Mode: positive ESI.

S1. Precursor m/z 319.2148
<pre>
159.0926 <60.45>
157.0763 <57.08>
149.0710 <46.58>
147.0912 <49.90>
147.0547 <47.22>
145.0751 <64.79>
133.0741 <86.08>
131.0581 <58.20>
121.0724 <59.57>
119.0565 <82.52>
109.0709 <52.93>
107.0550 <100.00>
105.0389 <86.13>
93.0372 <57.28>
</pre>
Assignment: Low-mass fragments fit 157.0763 C10H9N2+. No confident formula. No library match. It comes off at 3.6 min.

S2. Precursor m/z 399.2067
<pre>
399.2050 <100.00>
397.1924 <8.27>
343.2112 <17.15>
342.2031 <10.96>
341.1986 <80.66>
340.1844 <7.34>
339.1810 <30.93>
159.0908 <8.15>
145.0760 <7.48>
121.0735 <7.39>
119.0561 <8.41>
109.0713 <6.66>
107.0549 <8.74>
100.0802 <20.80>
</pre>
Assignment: Low-mass fragments fit 145.0760 C9H9N2+. No confident formula. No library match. It comes off at 3.7 min.

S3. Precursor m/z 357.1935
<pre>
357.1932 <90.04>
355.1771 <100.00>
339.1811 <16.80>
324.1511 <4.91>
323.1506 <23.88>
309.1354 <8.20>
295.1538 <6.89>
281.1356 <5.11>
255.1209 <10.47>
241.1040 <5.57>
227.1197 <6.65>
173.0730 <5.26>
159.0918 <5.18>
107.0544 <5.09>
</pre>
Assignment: Mass differences fit H2O to 339.1811. Formula candidates: C19H25N4O3+, score 0.16. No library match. It comes off at 3.7 min.

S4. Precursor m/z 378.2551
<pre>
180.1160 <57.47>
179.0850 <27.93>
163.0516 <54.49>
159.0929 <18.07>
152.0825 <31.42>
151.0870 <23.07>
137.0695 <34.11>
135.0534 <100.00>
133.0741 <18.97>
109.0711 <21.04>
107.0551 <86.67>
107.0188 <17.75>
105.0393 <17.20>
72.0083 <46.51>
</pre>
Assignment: Low-mass fragments fit 151.0870 C8H11N2O+, 72.0083 C2H2NO2+. No confident formula. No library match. It comes off at 3.7 min.

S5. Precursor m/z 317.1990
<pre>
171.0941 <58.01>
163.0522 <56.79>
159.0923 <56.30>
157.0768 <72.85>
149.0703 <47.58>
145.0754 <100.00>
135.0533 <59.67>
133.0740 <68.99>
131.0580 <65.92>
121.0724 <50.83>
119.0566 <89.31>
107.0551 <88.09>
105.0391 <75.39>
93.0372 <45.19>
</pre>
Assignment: No confident formula. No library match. It comes off at 3.7 min.

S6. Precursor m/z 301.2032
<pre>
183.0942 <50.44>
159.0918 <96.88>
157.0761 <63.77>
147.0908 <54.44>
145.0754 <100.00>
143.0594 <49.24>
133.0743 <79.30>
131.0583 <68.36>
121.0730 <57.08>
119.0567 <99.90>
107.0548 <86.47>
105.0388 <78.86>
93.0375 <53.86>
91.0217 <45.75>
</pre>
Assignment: Low-mass fragments fit 157.0761 C10H9N2+. No confident formula. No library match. It comes off at 3.7 min.

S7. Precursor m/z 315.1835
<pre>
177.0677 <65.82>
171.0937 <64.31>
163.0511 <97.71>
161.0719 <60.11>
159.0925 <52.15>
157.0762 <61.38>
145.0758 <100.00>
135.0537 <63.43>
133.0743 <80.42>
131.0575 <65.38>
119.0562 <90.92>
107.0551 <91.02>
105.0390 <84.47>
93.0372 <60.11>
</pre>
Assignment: Low-mass fragments fit 157.0762 C10H9N2+, 145.0758 C9H9N2+. No confident formula. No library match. It comes off at 3.7 min.

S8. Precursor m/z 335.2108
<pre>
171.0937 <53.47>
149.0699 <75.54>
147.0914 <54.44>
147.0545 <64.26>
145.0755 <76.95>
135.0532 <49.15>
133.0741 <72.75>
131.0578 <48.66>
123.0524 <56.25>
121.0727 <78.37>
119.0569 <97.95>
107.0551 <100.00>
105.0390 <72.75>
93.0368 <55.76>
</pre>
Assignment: Low-mass fragments fit 145.0755 C9H9N2+. No confident formula. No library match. It comes off at 3.8 min.

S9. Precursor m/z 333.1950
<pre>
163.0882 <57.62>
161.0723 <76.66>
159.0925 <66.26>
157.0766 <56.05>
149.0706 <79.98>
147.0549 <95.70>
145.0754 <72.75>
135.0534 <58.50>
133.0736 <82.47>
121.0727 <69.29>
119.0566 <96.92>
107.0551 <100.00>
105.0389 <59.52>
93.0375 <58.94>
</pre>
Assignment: Low-mass fragments fit 157.0766 C10H9N2+, 147.0549 C8H7N2O+. No confident formula. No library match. It comes off at 3.9 min.

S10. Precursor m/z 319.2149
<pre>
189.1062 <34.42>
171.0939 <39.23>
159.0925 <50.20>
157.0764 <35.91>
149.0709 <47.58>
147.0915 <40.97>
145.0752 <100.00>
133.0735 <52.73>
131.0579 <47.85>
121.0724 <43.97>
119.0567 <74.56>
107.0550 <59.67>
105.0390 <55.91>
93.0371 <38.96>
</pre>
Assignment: Low-mass fragments fit 157.0764 C10H9N2+. No confident formula. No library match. It comes off at 4.0 min.

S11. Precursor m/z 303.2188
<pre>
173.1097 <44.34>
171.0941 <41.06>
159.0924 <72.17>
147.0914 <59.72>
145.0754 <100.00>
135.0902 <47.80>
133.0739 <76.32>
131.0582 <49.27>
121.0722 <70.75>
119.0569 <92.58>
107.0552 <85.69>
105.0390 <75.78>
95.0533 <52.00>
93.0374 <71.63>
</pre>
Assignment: No confident formula. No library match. It comes off at 4.0 min.

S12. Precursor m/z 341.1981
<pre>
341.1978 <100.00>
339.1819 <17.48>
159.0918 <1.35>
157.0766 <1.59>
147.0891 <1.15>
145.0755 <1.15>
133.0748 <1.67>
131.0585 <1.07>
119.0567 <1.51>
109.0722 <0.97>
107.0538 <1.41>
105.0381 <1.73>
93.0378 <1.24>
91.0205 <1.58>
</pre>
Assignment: Tentative composition C18H29O6+. Possibly formed in the source. It comes off at 4.1 min.

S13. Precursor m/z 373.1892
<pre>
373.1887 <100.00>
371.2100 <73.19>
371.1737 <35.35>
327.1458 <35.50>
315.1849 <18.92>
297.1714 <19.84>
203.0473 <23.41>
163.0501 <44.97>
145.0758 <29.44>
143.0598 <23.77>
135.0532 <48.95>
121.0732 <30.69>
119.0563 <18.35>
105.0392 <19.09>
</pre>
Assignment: Mass differences fit C2H6O to 327.1458. Low-mass fragments fit 145.0758 C9H9N2+, 143.0598 C9H7N2+. No confident formula. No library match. It comes off at 4.1 min.

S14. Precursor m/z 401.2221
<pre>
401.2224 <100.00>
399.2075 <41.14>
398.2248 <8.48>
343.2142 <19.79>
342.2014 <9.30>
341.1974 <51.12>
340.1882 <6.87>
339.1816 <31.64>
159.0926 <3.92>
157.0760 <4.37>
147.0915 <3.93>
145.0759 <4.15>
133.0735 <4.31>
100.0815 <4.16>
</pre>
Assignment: Low-mass fragments fit 157.0760 C10H9N2+, 145.0759 C9H9N2+. No confident formula. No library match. It comes off at 4.1 min.

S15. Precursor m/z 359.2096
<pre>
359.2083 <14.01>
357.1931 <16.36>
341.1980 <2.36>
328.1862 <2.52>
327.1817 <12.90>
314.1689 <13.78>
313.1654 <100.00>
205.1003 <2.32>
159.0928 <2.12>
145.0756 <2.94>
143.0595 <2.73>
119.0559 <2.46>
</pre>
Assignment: Mass differences fit CH4O to 327.1817. Formula candidates: C19H27N4O3+, score 0.47. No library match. It comes off at 4.2 min.

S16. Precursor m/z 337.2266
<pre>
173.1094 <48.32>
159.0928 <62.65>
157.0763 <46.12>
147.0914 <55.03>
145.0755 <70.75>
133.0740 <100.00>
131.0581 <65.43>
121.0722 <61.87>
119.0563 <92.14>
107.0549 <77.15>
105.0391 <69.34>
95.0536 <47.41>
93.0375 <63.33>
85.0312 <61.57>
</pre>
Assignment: Low-mass fragments fit 157.0763 C10H9N2+, 145.0755 C9H9N2+. No confident formula. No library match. It comes off at 4.2 min.

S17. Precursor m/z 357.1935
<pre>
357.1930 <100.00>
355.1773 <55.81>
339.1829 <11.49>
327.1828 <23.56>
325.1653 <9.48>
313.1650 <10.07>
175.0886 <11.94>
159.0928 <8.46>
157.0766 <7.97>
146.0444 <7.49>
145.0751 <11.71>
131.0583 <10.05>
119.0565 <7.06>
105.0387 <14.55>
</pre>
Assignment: Likely iron adduct ion: FeC15H36NO3Na+. A better scan would help confirm this. Estimated probability 0.72. It comes off at 4.3 min.

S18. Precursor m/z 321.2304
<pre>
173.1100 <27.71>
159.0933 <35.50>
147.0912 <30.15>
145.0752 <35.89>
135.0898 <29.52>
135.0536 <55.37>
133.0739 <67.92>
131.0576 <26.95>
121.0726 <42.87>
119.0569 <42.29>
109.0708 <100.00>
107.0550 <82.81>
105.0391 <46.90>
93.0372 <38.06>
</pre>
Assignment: No confident formula. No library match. It comes off at 4.3 min.

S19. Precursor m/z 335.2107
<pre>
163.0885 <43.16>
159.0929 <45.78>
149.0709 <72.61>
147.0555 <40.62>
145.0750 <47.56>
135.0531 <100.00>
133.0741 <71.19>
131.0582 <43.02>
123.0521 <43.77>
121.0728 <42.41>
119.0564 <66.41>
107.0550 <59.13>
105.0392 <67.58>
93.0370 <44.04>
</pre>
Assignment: No confident formula. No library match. It comes off at 4.3 min.

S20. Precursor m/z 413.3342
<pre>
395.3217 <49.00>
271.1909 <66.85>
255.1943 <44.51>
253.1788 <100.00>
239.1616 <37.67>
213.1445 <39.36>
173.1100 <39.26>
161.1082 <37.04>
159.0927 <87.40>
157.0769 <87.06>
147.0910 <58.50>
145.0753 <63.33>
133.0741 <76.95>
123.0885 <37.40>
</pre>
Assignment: Mass differences fit H2O to 395.3217. No confident formula. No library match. It comes off at 4.3 min.

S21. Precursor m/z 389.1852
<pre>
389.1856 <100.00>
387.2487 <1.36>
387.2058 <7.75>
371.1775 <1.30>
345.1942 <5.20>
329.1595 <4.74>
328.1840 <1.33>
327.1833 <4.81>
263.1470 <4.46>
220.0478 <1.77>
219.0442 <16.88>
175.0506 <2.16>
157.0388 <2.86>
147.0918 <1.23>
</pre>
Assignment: Mass differences fit CO2 to 345.1942. No confident formula. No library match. It comes off at 4.3 min.

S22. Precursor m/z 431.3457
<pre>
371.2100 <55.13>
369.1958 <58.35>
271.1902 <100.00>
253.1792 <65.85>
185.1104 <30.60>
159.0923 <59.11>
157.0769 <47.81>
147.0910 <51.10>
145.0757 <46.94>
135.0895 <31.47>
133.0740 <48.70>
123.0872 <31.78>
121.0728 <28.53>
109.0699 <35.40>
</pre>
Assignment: Low-mass fragments fit 145.0757 C9H9N2+. No confident formula. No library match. It comes off at 4.4 min.

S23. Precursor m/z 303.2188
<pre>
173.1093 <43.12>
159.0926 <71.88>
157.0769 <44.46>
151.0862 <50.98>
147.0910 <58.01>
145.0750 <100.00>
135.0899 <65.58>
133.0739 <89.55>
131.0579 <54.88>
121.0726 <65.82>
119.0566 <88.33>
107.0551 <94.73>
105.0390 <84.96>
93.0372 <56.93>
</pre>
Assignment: Low-mass fragments fit 151.0862 C8H11N2O+. No confident formula. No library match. It comes off at 4.4 min.

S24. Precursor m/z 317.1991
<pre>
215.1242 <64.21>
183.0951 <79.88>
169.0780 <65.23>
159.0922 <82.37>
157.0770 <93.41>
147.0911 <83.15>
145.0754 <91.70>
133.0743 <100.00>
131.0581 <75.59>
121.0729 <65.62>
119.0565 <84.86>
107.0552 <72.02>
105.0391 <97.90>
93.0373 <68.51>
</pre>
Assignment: No confident formula. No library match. It comes off at 4.4 min.

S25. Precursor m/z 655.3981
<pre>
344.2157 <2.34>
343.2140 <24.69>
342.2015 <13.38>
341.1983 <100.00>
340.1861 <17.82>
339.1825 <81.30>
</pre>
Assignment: Tentative composition C40H56NaO6+. It comes off at 4.4 min.

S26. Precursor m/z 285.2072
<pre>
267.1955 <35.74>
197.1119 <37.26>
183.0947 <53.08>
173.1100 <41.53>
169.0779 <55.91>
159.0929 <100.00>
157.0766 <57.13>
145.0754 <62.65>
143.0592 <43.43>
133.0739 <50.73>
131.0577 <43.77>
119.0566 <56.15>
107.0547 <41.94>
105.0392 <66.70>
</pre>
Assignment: Mass differences fit H2O to 267.1955. Low-mass fragments fit 157.0766 C10H9N2+. No confident formula. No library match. It comes off at 4.5 min.

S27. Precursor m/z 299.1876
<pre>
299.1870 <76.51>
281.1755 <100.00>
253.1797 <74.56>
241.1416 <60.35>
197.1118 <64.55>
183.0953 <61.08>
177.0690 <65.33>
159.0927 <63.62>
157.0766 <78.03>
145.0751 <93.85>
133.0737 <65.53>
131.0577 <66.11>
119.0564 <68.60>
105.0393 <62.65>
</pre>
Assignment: Mass differences fit H2O to 281.1755. No confident formula. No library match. It comes off at 4.5 min.

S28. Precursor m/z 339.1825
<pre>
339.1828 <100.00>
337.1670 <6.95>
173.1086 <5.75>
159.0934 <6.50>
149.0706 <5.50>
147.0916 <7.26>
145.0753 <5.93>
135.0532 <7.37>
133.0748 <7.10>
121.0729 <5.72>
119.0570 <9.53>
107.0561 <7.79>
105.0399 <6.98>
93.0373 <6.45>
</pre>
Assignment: No confident formula. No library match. It comes off at 4.5 min.

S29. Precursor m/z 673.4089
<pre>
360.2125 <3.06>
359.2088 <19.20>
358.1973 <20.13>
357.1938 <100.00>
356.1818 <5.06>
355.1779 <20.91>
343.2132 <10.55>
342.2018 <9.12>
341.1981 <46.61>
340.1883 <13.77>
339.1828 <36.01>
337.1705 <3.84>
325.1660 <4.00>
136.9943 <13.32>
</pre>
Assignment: Tentative composition C40H58NaO7+. Another ion of the same compound would help confirm this. It comes off at 4.5 min.

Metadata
Sample origin: Sarcophyton glaucum
Mass spectrometer: maXis
Material: soft coral crude extract
Method: C18 reverse phase, ESI positive, maXis
Latitude and longitude as deposited: 7.27 N, 134.53 E
Strain: S. glaucum clade F
Extract: dichloromethane-methanol (1:1)
Setting: Short Drop-Off
Study: Sarcophyton coral samples from Palau
